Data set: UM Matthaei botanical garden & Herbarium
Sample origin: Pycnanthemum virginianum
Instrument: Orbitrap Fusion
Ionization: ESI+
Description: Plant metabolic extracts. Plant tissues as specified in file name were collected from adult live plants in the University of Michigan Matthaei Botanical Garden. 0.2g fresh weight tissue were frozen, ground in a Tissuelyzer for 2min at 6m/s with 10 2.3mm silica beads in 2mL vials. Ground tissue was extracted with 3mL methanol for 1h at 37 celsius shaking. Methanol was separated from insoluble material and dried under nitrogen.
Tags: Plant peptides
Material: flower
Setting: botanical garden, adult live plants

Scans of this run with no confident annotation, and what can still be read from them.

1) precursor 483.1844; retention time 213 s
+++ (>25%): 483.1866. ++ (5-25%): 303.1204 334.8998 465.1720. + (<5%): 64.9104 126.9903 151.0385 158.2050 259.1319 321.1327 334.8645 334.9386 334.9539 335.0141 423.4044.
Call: Ion formula C21H32NaO11+; adduct and structure open. A better scan would help confirm this.

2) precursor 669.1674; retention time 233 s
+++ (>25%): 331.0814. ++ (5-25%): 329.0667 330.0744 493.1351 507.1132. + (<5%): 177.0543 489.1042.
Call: [M+H]+ of C29H32O18; a weak lead is COc1cc(-c2cc(=O)c3c(O)cc(OC4OC(C(=O)O)C(O)C(O)C4O)cc3o2)cc(OC)c1OC1OC(CO)C(O)C(O)C1O or something close to it. Likely class: Flavonoids.
Assigned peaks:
- 329.0667 = C17H13O7+
- 331.0814 = C17H15O7+
- 493.1351 = C23H25O12+
- 507.1132 = C23H23O13+

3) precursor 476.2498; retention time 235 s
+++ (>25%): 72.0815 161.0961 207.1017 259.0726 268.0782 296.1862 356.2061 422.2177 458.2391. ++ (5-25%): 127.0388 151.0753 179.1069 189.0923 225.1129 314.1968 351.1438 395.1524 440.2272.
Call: Likely formula C22H37NO10 ([M+H]+, ion C22H38NO10+).
Assigned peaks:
- 72.0815 = C4H10N+
- 127.0388 = C6H7O3+
- 151.0753 = C9H11O2+
- 161.0961 = C11H13O+
- 179.1069 = C11H15O2+
- 207.1017 = C12H15O3+
- 225.1129 = C12H17O4+
- 296.1862 = C16H26NO4+
- 314.1968 = C16H28NO5+
- 422.2177 = C22H32NO7+ (loss of 3 H2O)
- 440.2272 = C22H34NO8+ (loss of 2 H2O)
- 458.2391 = C22H36NO9+ (loss of H2O)

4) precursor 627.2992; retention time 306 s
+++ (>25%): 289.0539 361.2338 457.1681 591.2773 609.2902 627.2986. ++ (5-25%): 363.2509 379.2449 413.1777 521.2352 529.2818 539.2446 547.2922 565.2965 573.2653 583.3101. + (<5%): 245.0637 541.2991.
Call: Likely formula C29H48O13 ([M+Na]+, ion C29H48NaO13+).
Assigned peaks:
- 245.0637 = C8H14NaO7+
- 289.0539 = C9H14NaO9+
- 363.2509 = C20H36NaO4+
- 379.2449 = C20H36NaO5+
- 413.1777 = C18H30NaO9+
- 457.1681 = C19H30NaO11+
- 521.2352 = C25H38NaO10+
- 541.2991 = C26H46NaO10+ (loss of C3H2O3)
- 583.3101 = C28H48NaO11+ (loss of CO2)
- 609.2902 = C29H46NaO12+ (loss of H2O)
- 627.2986 = precursor

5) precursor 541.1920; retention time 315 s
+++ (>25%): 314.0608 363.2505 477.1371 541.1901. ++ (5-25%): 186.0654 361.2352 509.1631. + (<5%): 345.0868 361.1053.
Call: Best ion formula, uncertain: C25H33O13+. A better scan would help confirm this.

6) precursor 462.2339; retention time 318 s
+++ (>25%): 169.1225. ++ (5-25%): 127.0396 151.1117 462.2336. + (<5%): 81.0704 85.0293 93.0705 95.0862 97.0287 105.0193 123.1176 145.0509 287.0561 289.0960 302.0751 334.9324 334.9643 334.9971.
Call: Best ion formula, uncertain: C21H36NO10+.
Assigned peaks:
- 127.0396 = C6H7O3+
- 151.1117 = C10H15O+
- 169.1225 = C10H17O2+
- 462.2336 = precursor

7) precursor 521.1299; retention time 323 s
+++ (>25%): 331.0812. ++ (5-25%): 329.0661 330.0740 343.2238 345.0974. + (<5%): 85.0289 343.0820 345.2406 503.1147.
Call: Likely formula C24H24O13 ([M+H]+, ion C24H25O13+).
Assigned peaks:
- 329.0661 = C17H13O7+
- 331.0812 = C17H15O7+
- 345.0974 = C18H17O7+

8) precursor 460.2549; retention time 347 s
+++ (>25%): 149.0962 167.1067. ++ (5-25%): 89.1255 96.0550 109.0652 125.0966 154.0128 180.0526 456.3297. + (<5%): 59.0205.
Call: Best ion formula, uncertain: C22H38NO9+. This ion alone may not settle the call.
Assigned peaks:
- 109.0652 = C7H9O+
- 125.0966 = C8H13O+
- 149.0962 = C10H13O+
- 154.0128 = C6H4NO4+
- 167.1067 = C10H15O2+

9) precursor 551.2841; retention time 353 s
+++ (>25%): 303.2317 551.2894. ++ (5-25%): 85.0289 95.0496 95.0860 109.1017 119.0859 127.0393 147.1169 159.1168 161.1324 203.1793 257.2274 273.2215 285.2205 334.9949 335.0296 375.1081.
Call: Fragments with one fitting formula: 161.1324 C12H17+, 159.1168 C12H15+, 147.1169 C11H15+, 127.0393 C6H7O3+, 119.0859 C9H11+, 109.1017 C8H13+, 95.0860 C7H11+, 95.0496 C6H7O+, 85.0289 C4H5O2+.

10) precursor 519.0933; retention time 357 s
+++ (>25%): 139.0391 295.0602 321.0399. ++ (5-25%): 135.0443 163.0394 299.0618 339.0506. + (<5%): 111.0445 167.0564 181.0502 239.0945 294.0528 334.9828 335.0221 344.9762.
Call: Likely formula C27H18O11 ([M+H]+, ion C27H19O11+).
Assigned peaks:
- 111.0445 = C6H7O2+
- 135.0443 = C8H7O2+
- 139.0391 = C7H7O3+
- 163.0394 = C9H7O3+
- 181.0502 = C9H9O4+
- 295.0602 = C17H11O5+
- 339.0506 = C18H11O7+
Structure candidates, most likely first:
- globoidnan B, O=C(OC(Cc1ccc(O)c(O)c1)C(=O)O)c1cc2cc(O)c(O)cc2c(-c2ccc(O)c(O)c2)c1C(=O)O as [M+H-H2O]+: 19%
- O=C(OC(Cc1ccc(O)c(O)c1)C(=O)O)c1cc2cc(O)c(O)cc2c2oc(=O)c3cc(O)ccc3c12 as [M+H]+ (in silico): 7%
- other: 74%

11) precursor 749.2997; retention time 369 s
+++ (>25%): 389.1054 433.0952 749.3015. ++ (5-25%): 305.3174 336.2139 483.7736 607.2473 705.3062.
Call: Likely formula C35H50O16 ([M+Na]+, ion C35H50NaO16+).
Assigned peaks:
- 389.1054 = C14H22NaO11+
- 433.0952 = C15H22NaO13+
- 749.3015 = precursor

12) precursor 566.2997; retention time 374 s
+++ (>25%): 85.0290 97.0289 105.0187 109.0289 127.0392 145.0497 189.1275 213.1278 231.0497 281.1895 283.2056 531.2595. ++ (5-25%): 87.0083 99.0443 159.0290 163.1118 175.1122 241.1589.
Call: Fragments with one fitting formula: 163.1118 C11H15O+, 159.0290 C6H7O5+, 145.0497 C6H9O4+, 127.0392 C6H7O3+, 109.0289 C6H5O2+, 105.0187 C3H5O4+, 99.0443 C5H7O2+, 97.0289 C5H5O2+, 87.0083 C3H3O3+, 85.0290 C4H5O2+. Ranked ion formulas (unconfirmed): C26H48NO10S+ (92% of fragment height).

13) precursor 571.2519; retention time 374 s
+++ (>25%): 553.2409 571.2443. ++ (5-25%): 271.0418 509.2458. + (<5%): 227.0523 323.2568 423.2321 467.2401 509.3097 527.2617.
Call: Likely formula C29H40O10 ([M+Na]+, ion C29H40NaO10+).
Assigned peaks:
- 271.0418 = C9H12NaO8+
- 467.2401 = C26H36NaO6+
- 527.2617 = C28H40NaO8+ (loss of CO2)
- 553.2409 = C29H38NaO9+ (loss of H2O)

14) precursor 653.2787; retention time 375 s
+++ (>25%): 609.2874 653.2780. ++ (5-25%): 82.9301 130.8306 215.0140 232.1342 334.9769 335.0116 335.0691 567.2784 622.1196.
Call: Likely formula C30H46O14 ([M+Na]+, ion C30H46NaO14+). This ion alone may not settle the call.
Assigned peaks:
- 567.2784 = C27H44NaO11+ (loss of C3H2O3)
- 609.2874 = C29H46NaO12+ (loss of CO2)
- 653.2780 = precursor

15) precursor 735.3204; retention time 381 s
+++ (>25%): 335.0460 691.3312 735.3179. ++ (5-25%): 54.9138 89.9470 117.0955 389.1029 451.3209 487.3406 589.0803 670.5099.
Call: Best ion formula, uncertain: C35H52NaO15+.
Assigned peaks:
- 335.0460 = C8H15O14+
- 389.1029 = C23H17O6+
- 451.3209 = C30H43O3+
- 487.3406 = C28H48NaO5+
- 691.3312 = C34H52NaO13+ (loss of CO2)
- 735.3179 = precursor

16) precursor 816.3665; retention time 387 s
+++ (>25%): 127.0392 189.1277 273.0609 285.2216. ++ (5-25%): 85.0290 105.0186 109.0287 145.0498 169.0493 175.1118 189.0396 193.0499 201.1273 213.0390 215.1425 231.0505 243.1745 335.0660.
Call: Likely formula C38H54O18 ([M+NH4]+, ion C38H58NO18+).
Assigned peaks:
- 85.0290 = C4H5O2+
- 105.0186 = C3H5O4+
- 109.0287 = C6H5O2+
- 127.0392 = C6H7O3+
- 145.0498 = C6H9O4+
- 169.0493 = C8H9O4+
- 175.1118 = C12H15O+
- 189.0396 = C7H9O6+
- 189.1277 = C13H17O+
- 193.0499 = C10H9O4+
- 201.1273 = C14H17O+
- 213.0390 = C9H9O6+
- 215.1425 = C15H19O+
- 231.0505 = C9H11O7+
- 243.1745 = C17H23O+
- 273.0609 = C11H13O8+
- 285.2216 = C20H29O+

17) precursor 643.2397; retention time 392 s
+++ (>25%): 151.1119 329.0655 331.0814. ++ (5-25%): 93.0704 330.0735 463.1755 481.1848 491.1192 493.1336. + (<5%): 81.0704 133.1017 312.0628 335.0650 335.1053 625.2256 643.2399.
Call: Best ion formula, uncertain: C33H39O13+.
Assigned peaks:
- 93.0704 = C7H9+
- 151.1119 = C10H15O+
- 329.0655 = C17H13O7+
- 330.0735 = C17H14O7+•
- 331.0814 = C17H15O7+
- 463.1755 = C27H27O7+
- 481.1848 = C27H29O8+
- 491.1192 = C23H23O12+
- 493.1336 = C23H25O12+
- 643.2399 = precursor

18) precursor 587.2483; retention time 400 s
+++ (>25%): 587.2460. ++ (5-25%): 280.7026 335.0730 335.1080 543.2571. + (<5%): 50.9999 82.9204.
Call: Best ion formula, uncertain: C31H39O11+. A better scan would help confirm this.

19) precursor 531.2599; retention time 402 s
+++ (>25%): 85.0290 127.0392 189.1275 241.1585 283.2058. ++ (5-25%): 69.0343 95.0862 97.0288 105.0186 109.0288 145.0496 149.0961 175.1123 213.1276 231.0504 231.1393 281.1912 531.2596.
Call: Ranked ion formulas (unconfirmed): C29H39O9+ (79% of fragment height). Assuming C29H39O9+: peaks explained: 283.2058 C20H27O+, 281.1912 C20H25O+, 241.1585 C17H21O+, 231.0504 C9H11O7+, 213.1276 C15H17O+, 189.1275 C13H17O+, 175.1123 C12H15O+, 149.0961 C10H13O+, 145.0496 C6H9O4+, 127.0392 C6H7O3+, 109.0288 C6H5O2+, 105.0186 C3H5O4+, 97.0288 C5H5O2+, 95.0862 C7H11+, 85.0290 C4H5O2+, 69.0343 C4H5O+.

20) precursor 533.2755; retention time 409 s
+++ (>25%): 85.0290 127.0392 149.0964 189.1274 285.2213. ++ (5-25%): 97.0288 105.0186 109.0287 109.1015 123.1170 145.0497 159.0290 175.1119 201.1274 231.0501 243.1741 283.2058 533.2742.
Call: Likely formula C29H40O9 ([M+H]+, ion C29H41O9+).
Assigned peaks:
- 85.0290 = C4H5O2+
- 97.0288 = C5H5O2+
- 105.0186 = C3H5O4+
- 109.0287 = C6H5O2+
- 109.1015 = C8H13+
- 123.1170 = C9H15+
- 127.0392 = C6H7O3+
- 145.0497 = C6H9O4+
- 149.0964 = C10H13O+
- 159.0290 = C6H7O5+
- 175.1119 = C12H15O+
- 189.1274 = C13H17O+
- 201.1274 = C14H17O+
- 231.0501 = C9H11O7+
- 243.1741 = C17H23O+
- 283.2058 = C20H27O+
- 285.2213 = C20H29O+
- 533.2742 = precursor

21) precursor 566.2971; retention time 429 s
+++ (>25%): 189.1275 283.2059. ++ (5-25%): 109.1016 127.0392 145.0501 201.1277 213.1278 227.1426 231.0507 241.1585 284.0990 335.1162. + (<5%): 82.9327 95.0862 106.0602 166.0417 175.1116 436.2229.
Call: Likely formula C29H40O10 ([M+NH4]+, ion C29H44NO10+).
Assigned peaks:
- 95.0862 = C7H11+
- 109.1016 = C8H13+
- 127.0392 = C6H7O3+
- 145.0501 = C6H9O4+
- 175.1116 = C12H15O+
- 189.1275 = C13H17O+
- 201.1277 = C14H17O+
- 213.1278 = C15H17O+
- 227.1426 = C16H19O+
- 231.0507 = C9H11O7+
- 241.1585 = C17H21O+
- 283.2059 = C20H27O+
